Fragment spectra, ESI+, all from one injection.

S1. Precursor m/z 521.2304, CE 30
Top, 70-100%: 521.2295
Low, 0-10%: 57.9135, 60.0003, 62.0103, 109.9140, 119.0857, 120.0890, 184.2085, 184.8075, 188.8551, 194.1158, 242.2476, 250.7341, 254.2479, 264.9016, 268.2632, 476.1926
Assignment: Composition C29H38KO6+; not identified further. Another ion of the same compound would help confirm this.

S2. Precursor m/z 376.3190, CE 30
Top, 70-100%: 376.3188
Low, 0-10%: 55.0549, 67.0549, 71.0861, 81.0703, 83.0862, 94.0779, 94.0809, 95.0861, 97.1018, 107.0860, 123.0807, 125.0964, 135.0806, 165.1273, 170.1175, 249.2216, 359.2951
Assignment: By mass alone: 135.0806 C9H11O+, 125.0964 C8H13O+, 123.0807 C8H11O+, 107.0860 C8H11+, 97.1018 C7H13+, 95.0861 C7H11+, 83.0862 C6H11+, 81.0703 C6H9+, 71.0861 C5H11+, 67.0549 C5H7+, 55.0549 C4H7+.

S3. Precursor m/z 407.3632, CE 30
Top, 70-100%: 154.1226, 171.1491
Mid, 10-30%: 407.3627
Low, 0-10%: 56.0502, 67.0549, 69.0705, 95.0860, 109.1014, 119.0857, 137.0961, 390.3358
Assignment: By mass alone: 109.1014 C8H13+, 56.0502 C3H6N+.

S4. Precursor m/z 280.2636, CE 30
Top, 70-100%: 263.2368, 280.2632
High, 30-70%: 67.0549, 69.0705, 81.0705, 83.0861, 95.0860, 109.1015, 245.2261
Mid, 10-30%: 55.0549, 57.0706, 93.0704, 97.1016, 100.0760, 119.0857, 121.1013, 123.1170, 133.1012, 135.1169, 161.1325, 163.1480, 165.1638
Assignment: Composition C18H34NO+; not identified further. Class: Fatty Acyls. Confidence 1.00.
Peaks: 55.0549: C4H7+; 57.0706: C4H9+; 67.0549: C5H7+; 69.0705: C5H9+; 81.0705: C6H9+ loss of C12H25NO; 83.0861: C6H11+ loss of C12H23NO; 93.0704: C7H9+ loss of C11H25NO; 95.0860: C7H11+ loss of C11H23NO; 97.1016: C7H13+ loss of C11H21NO; 100.0760: C5H10NO+ loss of C13H24; 109.1015: C8H13+ loss of C10H21NO; 119.0857: C9H11+ loss of C9H23NO; 121.1013: C9H13+ loss of C9H21NO; 123.1170: C9H15+ loss of C9H19NO; 133.1012: C10H13+ loss of C8H21NO; 135.1169: C10H15+ loss of C8H19NO; 163.1480: C12H19+ loss of C6H15NO; 165.1638: C12H21+ loss of C6H13NO; 280.2632: precursor

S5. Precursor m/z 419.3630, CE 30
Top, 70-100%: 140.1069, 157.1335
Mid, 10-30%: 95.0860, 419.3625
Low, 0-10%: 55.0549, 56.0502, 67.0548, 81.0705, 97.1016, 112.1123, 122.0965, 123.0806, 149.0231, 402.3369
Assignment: Tentative composition C26H47N2O2+. Confidence 0.77.
Peaks: 95.0860: C7H11+; 97.1016: C7H13+; 140.1069: C8H14NO+; 157.1335: C8H17N2O+; 419.3625: precursor

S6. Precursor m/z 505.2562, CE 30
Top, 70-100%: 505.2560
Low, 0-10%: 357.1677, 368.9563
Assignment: [M+Na]+ of C29H38O6; best candidate, uncertain: C=CCC1OC(c2ccc(CCC)cc2)OC2C(C(O)CO)OC(c3ccc(CCC)cc3)OC12. Another ion of the same compound would help confirm this. Confidence 0.63.
Peaks: 357.1677: C19H26NaO5+ loss of C10H12O; 505.2560: precursor

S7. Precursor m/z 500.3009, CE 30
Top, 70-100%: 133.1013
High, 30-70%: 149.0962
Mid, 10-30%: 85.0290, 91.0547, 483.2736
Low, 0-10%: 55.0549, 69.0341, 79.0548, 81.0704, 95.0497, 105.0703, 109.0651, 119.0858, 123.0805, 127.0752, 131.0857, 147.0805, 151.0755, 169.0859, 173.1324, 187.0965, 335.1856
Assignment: [M+NH4]+ of C29H38O6; best candidate, uncertain: C=CCC1OC(c2ccc(CCC)cc2)OC2C(C(O)CO)OC(c3ccc(CCC)cc3)OC12. Confidence 0.69.
Peaks: 69.0341: C4H5O+; 79.0548: C6H7+; 85.0290: C4H5O2+; 91.0547: C7H7+; 105.0703: C8H9+; 109.0651: C7H9O+; 131.0857: C10H11+; 133.1013: C10H13+; 147.0805: C10H11O+; 149.0962: C10H13O+; 151.0755: C9H11O2+; 169.0859: C9H13O3+; 173.1324: C13H17+; 187.0965: C9H15O4+; 335.1856: C19H27O5+ loss of C10H15NO
Candidates for C29H38O6 [M+NH4]+, with the chance of each: 0.69 C=CCC1OC(c2ccc(CCC)cc2)OC2C(C(O)CO)OC(c3ccc(CCC)cc3)OC12; 0.31 none of these

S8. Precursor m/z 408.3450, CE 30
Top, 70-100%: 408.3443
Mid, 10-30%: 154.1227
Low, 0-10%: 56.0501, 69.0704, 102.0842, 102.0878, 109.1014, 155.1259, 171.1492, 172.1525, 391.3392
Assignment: Composition C23H47NNaO3+; not identified further. Another ion of the same compound would help confirm this.

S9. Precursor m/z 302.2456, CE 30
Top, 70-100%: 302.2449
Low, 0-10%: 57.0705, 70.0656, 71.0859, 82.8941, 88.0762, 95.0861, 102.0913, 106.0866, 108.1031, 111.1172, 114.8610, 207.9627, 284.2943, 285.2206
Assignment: A weak lead: FA 18:2 amide, C18H33NO, [M+Na]+. Another ion of the same compound would help confirm this. Confidence 0.62.
Peaks: 57.0705: C4H9+; 70.0656: C4H8N+; 71.0859: C5H11+; 88.0762: C4H10NO+; 95.0861: C7H11+; 102.0913: C5H12NO+; 111.1172: C8H15+ loss of C10H18NNaO; 285.2206: C18H30NaO+ loss of NH3; 302.2449: precursor

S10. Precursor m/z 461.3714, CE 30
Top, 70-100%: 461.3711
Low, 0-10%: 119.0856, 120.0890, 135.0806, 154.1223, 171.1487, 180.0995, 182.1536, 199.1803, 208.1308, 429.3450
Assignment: By mass alone: 135.0806 C9H11O+, 119.0856 C9H11+.

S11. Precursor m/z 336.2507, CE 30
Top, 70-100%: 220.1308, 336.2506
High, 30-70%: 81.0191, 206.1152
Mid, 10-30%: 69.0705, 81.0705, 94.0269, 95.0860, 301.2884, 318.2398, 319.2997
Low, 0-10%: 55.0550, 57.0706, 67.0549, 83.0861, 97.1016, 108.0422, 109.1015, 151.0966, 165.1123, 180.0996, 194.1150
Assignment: By mass alone: 109.1015 C8H13+, 97.1016 C7H13+, 95.0860 C7H11+, 83.0861 C6H11+, 81.0705 C6H9+, 69.0705 C5H9+, 67.0549 C5H7+, 57.0706 C4H9+.

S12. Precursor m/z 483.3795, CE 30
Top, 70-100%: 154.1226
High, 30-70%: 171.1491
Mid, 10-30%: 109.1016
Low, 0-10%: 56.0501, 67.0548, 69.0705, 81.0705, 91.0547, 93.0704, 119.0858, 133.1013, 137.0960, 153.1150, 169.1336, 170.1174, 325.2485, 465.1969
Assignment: By mass alone: 109.1016 C8H13+, 67.0548 C5H7+, 56.0501 C3H6N+.

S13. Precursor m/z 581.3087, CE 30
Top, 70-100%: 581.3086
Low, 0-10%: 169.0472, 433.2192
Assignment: Composition C32H46NaO8+; not identified further. Another ion of the same compound would help confirm this.

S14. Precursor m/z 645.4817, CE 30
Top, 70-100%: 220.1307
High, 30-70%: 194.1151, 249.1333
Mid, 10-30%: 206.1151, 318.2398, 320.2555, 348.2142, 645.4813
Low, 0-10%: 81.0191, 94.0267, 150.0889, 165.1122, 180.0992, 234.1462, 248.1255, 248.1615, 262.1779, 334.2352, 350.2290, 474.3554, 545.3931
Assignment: C36H66N2NaO6+; most likely C36H66N2O6 as [M+Na]+. No structure assigned. Confidence 0.76.
Peaks: 81.0191: CH5O4+; 94.0267: C3H5NNaO+; 194.1151: C9H17NNaO2+; 206.1151: C10H17NNaO2+; 220.1307: C11H19NNaO2+; 249.1333: C11H21O6+; 545.3931: C30H54N2NaO5+ loss of C6H12O; 645.4813: precursor

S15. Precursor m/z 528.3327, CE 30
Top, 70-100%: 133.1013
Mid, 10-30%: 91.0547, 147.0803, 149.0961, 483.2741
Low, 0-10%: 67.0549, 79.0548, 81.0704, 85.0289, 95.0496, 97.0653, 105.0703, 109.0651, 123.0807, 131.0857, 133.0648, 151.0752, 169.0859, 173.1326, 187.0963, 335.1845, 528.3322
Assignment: Tentative composition C31H46NO6+. Confidence 0.57.
Peaks: 79.0548: C6H7+; 85.0289: C4H5O2+; 91.0547: C7H7+; 105.0703: C8H9+; 109.0651: C7H9O+; 131.0857: C10H11+; 133.1013: C10H13+; 147.0803: C10H11O+; 149.0961: C10H13O+; 151.0752: C9H11O2+; 169.0859: C9H13O3+; 173.1326: C13H17+; 187.0963: C9H15O4+; 528.3322: precursor

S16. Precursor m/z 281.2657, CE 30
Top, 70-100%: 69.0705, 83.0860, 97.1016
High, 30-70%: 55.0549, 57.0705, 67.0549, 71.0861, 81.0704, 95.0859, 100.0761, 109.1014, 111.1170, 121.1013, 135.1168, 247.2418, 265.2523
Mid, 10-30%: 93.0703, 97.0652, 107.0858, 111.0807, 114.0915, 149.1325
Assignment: By mass alone: 81.0704 C6H9+, 71.0861 C5H11+, 69.0705 C5H9+, 67.0549 C5H7+, 57.0705 C4H9+, 55.0549 C4H7+.

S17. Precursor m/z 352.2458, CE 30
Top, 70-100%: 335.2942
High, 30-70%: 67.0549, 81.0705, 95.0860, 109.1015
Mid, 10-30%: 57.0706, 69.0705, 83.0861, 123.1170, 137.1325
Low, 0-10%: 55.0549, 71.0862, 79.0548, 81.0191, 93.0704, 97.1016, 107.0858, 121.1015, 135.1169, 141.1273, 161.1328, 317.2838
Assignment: By mass alone: 137.1325 C10H17+, 135.1169 C10H15+, 123.1170 C9H15+, 121.1015 C9H13+, 109.1015 C8H13+, 107.0858 C8H11+, 97.1016 C7H13+, 95.0860 C7H11+, 93.0704 C7H9+, 83.0861 C6H11+, 81.0705 C6H9+, 79.0548 C6H7+, 71.0862 C5H11+, 69.0705 C5H9+, 67.0549 C5H7+, 57.0706 C4H9+, 55.0549 C4H7+.

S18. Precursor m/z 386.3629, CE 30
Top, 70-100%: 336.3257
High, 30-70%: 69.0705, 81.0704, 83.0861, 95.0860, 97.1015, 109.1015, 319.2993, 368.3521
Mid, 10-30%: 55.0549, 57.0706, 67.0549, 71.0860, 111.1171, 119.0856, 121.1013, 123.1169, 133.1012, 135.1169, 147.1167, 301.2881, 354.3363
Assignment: Composition C23H48NO3+; not identified further. Class: Fatty Acyls. Confidence 0.99.
Peaks: 55.0549: C4H7+; 57.0706: C4H9+; 67.0549: C5H7+; 69.0705: C5H9+; 71.0860: C5H11+; 81.0704: C6H9+; 83.0861: C6H11+; 95.0860: C7H11+; 97.1015: C7H13+; 109.1015: C8H13+; 111.1171: C8H15+; 119.0856: C9H11+; 121.1013: C9H13+; 123.1169: C9H15+; 133.1012: C10H13+; 135.1169: C10H15+; 147.1167: C11H15+

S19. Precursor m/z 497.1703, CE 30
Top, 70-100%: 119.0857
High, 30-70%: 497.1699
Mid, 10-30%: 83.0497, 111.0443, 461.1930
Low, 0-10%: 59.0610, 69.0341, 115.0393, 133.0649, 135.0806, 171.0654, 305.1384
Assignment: By mass alone: 135.0806 C9H11O+, 119.0857 C9H11+, 111.0443 C6H7O2+, 83.0497 C5H7O+, 69.0341 C4H5O+.

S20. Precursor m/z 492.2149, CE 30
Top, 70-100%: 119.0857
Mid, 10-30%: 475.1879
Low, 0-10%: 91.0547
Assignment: By mass alone: 119.0857 C9H11+. Tentative formulas, best first: C22H35N3NaO6S+, score 0.09.

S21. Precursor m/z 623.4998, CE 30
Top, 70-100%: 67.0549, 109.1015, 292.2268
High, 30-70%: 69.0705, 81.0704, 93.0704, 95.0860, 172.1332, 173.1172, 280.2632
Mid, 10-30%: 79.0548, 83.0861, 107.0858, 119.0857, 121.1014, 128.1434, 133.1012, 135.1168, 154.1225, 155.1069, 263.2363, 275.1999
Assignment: Tentative composition C36H67N2O6+. Another ion of the same compound would help confirm this. Confidence 0.76.
Peaks: 67.0549: C5H7+; 69.0705: C5H9+; 79.0548: C6H7+; 81.0704: C6H9+; 83.0861: C6H11+; 93.0704: C7H9+; 95.0860: C7H11+; 107.0858: C8H11+; 109.1015: C8H13+; 119.0857: C9H11+; 121.1014: C9H13+; 128.1434: C8H18N+; 133.1012: C10H13+; 135.1168: C10H15+; 154.1225: C9H16NO+; 155.1069: C9H15O2+; 172.1332: C9H18NO2+; 173.1172: C9H17O3+

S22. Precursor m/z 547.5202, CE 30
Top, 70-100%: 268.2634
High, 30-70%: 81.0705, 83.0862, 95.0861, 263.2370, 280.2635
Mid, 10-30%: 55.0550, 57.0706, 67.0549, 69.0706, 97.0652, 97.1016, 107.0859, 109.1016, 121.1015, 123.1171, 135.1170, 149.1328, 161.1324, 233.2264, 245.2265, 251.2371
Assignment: By mass alone: 149.1328 C11H17+, 135.1170 C10H15+, 123.1171 C9H15+, 121.1015 C9H13+, 109.1016 C8H13+, 107.0859 C8H11+, 97.1016 C7H13+, 97.0652 C6H9O+, 95.0861 C7H11+, 83.0862 C6H11+, 81.0705 C6H9+, 69.0706 C5H9+, 67.0549 C5H7+.
